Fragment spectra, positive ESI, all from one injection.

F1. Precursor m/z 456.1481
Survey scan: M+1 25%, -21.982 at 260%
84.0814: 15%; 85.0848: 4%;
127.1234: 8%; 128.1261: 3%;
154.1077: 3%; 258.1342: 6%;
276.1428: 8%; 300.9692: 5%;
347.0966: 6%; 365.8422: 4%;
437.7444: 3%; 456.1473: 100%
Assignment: Ion formula probably C18H27NNaO11+. A better scan would help confirm this. Confidence 0.69. Observed at 4.7 min. CE 40.
Peak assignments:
84.0814 = C5H10N+
258.1342 = C12H20NO5+
276.1428 = C10H23NNaO6+
300.9692 = C7H4NNaO11+•
347.0966 = C12H20NaO10+
456.1473 = C18H27NNaO11+ (precursor)

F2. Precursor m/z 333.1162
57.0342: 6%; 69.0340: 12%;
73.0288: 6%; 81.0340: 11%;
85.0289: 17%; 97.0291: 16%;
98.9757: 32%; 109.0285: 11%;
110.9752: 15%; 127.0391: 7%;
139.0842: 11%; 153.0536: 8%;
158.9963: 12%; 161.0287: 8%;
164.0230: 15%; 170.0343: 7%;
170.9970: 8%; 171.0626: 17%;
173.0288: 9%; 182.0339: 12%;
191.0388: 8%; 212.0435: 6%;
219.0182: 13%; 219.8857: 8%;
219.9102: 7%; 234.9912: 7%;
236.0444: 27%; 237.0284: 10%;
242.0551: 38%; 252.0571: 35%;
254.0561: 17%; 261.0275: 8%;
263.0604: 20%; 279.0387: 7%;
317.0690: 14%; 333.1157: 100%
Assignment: Small ions: 127.0391 C6H7O3+, 109.0285 C6H5O2+, 97.0291 C5H5O2+, 85.0289 C4H5O2+, 81.0340 C5H5O+, 73.0288 C3H5O2+, 69.0340 C4H5O+, 57.0342 C3H5O+. The spectrum may be mixed. Observed at 4.7 min. CE 40.

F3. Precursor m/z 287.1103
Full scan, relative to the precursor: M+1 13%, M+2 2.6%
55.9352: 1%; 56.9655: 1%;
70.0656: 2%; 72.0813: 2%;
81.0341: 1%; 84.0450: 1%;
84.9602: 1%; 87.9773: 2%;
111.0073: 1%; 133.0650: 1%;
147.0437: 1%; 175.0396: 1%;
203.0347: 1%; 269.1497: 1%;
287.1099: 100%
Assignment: Small ions: 84.0450 C4H6NO+, 81.0341 C5H5O+, 72.0813 C4H10N+, 70.0656 C4H8N+. Often a marker: 84.0450 (glutamate or glutamine fragment), 70.0656 (proline immonium); isomers are possible. Observed at 4.7 min. CE 40.

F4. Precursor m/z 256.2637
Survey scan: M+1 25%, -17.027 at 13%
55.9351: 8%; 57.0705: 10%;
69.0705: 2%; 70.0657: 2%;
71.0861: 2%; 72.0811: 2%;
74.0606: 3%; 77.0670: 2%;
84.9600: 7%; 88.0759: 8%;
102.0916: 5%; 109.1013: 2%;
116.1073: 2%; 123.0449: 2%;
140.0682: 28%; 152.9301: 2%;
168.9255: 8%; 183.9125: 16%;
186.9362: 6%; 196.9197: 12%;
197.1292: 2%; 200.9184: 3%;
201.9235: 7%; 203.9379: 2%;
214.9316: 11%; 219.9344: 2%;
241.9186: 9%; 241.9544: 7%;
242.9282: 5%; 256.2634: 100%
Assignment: Likely formula C16H33NO ([M+H]+, ion C16H34NO+). Observed at 4.7 min. CE 40.

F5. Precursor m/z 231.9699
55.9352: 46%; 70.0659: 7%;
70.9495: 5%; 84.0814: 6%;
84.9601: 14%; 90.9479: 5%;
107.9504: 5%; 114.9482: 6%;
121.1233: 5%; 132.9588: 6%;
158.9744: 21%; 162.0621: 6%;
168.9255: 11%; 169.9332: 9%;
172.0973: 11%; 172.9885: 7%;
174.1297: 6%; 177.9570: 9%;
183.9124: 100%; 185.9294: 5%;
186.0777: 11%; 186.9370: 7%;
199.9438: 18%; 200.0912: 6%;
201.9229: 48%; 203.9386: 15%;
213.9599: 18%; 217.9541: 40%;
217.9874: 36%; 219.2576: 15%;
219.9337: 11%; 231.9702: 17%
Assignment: Likely inorganic or metal-containing ion. Confidence 0.80. The spectrum may be mixed. Observed at 4.7 min. CE 40.

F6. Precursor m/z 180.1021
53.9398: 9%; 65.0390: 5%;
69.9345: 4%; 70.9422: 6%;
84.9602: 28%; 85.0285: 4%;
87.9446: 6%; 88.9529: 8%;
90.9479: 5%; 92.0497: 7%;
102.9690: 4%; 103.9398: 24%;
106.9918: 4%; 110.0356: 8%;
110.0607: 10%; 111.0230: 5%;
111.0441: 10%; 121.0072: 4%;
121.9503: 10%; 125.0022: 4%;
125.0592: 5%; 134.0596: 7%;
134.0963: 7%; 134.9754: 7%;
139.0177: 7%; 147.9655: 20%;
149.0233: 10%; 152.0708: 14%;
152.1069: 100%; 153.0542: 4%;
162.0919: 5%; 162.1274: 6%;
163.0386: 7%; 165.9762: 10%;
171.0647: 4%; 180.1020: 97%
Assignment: Likely fusaric acid, CCCCc1ccc(C(=O)O)nc1 (C10H13NO2, [M+H]+). Confidence 0.71. The spectrum may be mixed. Observed at 4.7 min. CE 40.
Peak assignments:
65.0390 = C5H5+
92.0497 = C6H6N+
110.0607 = C6H8NO+
111.0441 = C6H7O2+
125.0592 = C7H9O2+
134.0596 = C8H8NO+
134.0963 = C9H12N+
152.0708 = C8H10NO2+
152.1069 = C9H14NO+
162.0919 = C10H12NO+
180.1020 = C10H14NO2+ (precursor)
Ranked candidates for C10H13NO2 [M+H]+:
0.71 fusaric acid, CCCCc1ccc(C(=O)O)nc1
0.29 other

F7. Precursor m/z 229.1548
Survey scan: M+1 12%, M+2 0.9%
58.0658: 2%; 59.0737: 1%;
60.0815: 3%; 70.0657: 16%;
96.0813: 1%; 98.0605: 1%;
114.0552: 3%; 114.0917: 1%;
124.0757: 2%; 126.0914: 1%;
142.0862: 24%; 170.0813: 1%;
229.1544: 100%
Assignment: Likely Tmap, CC(C(=O)N1CCCC1C(=O)[O-])[N+](C)(C)C (C11H21N2O3, [M]+). Confidence 0.70. Observed at 4.7 min. CE 40.
Peak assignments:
58.0658 = C3H8N+
60.0815 = C3H10N+ protonated trimethylamine
70.0657 = C4H8N+ pyrrolinium (proline/pyrrolidine immonium)
114.0552 = C5H8NO2+
114.0917 = C6H12NO+
124.0757 = C7H10NO+
142.0862 = C7H12NO2+
170.0813 = C8H12NO3+
229.1544 = C11H21N2O3+ (precursor)
Ranked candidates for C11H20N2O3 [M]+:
0.70 Tmap, CC(C(=O)N1CCCC1C(=O)[O-])[N+](C)(C)C
0.30 other

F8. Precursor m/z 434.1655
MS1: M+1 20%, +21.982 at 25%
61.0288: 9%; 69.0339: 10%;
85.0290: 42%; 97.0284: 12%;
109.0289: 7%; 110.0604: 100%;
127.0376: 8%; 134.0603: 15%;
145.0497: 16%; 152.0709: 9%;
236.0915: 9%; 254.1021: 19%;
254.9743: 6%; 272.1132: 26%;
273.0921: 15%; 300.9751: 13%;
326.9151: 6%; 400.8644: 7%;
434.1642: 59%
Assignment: Neutral losses: C6H10O5 to 272.1132, C6H12O6 to 254.1021, C12H20O10 to 110.0604. Small ions: 152.0709 C8H10NO2+, 110.0604 C6H8NO+, 109.0289 C6H5O2+, 97.0284 C5H5O2+, 85.0290 C4H5O2+, 69.0339 C4H5O+, 61.0288 C2H5O2+. Observed at 4.7 min. CE 40.

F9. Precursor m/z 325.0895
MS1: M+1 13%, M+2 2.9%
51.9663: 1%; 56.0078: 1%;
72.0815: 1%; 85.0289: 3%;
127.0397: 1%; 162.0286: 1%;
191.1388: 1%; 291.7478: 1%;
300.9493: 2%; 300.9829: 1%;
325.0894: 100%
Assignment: Ion formula probably C13H18NaO8+. A better scan would help confirm this. Observed at 4.7 min. CE 40.

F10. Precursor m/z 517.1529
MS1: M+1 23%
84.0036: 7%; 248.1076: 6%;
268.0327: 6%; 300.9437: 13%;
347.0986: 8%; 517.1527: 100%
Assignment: Likely formula C20H30O14 ([M+Na]+, ion C20H30NaO14+). A better scan would help confirm this. Confidence 0.92. Observed at 4.7 min. CE 40.
Peak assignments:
347.0986 = C14H19O10+
517.1527 = C20H30NaO14+ (precursor)

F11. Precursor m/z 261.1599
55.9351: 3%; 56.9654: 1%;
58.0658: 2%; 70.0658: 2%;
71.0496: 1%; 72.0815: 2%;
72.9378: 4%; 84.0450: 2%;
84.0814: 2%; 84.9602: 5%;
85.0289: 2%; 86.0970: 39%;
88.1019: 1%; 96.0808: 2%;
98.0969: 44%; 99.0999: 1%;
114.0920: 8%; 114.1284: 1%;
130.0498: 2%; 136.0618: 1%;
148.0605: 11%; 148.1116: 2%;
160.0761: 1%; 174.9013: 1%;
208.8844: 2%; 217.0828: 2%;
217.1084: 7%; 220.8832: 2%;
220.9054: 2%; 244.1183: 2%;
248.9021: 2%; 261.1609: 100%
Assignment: Ion formula probably C15H21N2O2+. A better scan would help confirm this. Confidence 0.81. The spectrum may be mixed. Observed at 4.7 min. CE 40.
Peak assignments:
58.0658 = C3H8N+
70.0658 = C4H8N+
72.0815 = C4H10N+
84.0450 = C4H6NO+
84.0814 = C5H10N+
85.0289 = C4H5O2+
86.0970 = C5H12N+
96.0808 = C6H10N+
98.0969 = C6H12N+
114.0920 = C6H12NO+
261.1609 = C15H21N2O2+ (precursor)

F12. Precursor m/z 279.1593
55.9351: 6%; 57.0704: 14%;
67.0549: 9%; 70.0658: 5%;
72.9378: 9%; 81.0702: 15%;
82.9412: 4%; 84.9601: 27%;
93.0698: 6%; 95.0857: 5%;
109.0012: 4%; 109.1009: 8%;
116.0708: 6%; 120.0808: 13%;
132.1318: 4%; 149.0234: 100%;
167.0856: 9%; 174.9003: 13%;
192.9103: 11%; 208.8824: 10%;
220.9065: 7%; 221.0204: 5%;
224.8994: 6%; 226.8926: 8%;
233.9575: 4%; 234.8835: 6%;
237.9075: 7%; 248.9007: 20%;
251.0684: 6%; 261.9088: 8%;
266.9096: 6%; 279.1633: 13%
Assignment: Small ions: 120.0808 C8H10N+, 116.0708 C5H10NO2+, 95.0857 C7H11+, 93.0698 C7H9+, 81.0702 C6H9+, 70.0658 C4H8N+, 67.0549 C5H7+, 57.0704 C4H9+. Formula candidates: C16H23O4+, score 0.26. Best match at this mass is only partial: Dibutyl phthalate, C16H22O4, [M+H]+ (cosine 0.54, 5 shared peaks). The spectrum may be mixed. Observed at 4.7 min. CE 40.

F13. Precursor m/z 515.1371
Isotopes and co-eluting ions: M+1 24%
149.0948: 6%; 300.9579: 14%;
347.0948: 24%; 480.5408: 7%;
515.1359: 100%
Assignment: Ion formula probably C20H28NaO14+. Confidence 0.71. Observed at 4.7 min. CE 40.
Peak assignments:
149.0948 = C8H14NaO+
347.0948 = C12H20NaO10+
515.1359 = C20H28NaO14+ (precursor)

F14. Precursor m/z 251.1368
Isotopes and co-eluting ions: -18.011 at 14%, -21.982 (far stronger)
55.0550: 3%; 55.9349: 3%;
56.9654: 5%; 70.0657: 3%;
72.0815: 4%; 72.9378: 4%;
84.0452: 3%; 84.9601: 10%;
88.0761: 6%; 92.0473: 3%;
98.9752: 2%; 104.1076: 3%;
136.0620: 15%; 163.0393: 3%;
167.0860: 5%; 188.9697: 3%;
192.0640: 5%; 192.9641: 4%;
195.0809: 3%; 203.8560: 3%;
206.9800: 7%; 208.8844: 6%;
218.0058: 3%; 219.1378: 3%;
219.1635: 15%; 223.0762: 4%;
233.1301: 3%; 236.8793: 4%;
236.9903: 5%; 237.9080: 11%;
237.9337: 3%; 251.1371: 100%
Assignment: Ion formula C11H20N2NaO3+; adduct and structure open. This ion alone may not settle the call. Observed at 4.7 min. CE 40.

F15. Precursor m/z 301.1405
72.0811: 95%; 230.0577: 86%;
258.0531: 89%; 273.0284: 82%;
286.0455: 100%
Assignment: Ion formula C16H22NaO4+; adduct and structure open. This ion alone may not settle the call. The spectrum may be mixed. Observed at 4.7 min. CE 40.

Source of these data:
Source: Triticum aestivum
Acquired on: Thermo Q Exactive HF-X Orbitrap
Sample: strain: Zhoumai 22; extract: 80% methanol; method: positive polarity, C18; material: grain; chromatography: Reversed phase; Thermo Hypersil GOLD C18 (100 x 2.1mm, 1.9um); sample source: wheat grains
Dataset: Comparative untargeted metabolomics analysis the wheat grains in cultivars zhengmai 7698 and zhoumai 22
